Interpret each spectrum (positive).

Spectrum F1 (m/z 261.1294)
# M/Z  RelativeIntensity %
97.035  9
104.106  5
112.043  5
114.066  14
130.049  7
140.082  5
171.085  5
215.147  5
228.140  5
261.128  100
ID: No annotation. Observed at 0.7 min.

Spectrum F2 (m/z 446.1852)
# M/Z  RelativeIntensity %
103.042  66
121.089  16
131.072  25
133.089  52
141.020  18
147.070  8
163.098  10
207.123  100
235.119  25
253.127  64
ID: Not annotated. Observed at 1.3 min.

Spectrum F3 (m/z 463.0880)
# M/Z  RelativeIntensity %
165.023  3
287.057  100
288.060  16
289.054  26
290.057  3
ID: Ion C21H20ClN2O8+, likely [M+H]+ of C21H19ClN2O8; structure open. Estimated probability 0.77. Observed at 2.8 min.
Ranked candidates for C21H19ClN2O8 [M+H]+: Oxazepam glucuronide, O=C1Nc2ccc(Cl)cc2C(c2ccccc2)=NC1OC1OC(C(=O)O)C(O)C(O)C1O 26%; not listed 74%
Assigned peaks: 287.057 C15H12ClN2O2+ (loss of C6H8O6); 289.054 C18H10ClN2+ (loss of C3H10O8)

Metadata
Source given for the study: animalia
MS platform: maXis
Preparation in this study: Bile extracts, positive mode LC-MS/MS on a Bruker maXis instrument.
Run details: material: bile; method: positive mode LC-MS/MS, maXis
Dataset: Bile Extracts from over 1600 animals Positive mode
Tags: Bile Acids, Animals, Bile Salts
